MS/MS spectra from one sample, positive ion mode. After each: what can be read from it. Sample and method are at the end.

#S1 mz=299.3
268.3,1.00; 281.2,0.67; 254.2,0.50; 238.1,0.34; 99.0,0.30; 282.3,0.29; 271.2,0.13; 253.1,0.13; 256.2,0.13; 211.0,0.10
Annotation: Tentative composition C17H35N2O2+. This spectrum alone may not be enough to confirm it. tR 1422 s.

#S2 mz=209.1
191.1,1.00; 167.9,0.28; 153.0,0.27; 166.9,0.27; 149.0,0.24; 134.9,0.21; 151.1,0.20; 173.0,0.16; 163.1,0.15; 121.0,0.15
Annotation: Tentative composition C9H9N2O4+. This spectrum alone may not be enough to confirm it. tR 1331 s.

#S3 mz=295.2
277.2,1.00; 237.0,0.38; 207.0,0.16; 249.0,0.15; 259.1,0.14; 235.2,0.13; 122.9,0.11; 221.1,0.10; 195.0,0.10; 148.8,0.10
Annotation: Tentative composition C13H27O7+. This spectrum alone may not be enough to confirm it. tR 1411 s.

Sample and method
Organism or sample type: Echinacea purpurea
Mass spectrometer: LTQ XL
Material: root extract
Data set: Analysis of botanicals and botanical supplements by LC-MS/MS-based molecular networking: approaches for annotating plant metabolites and authentication
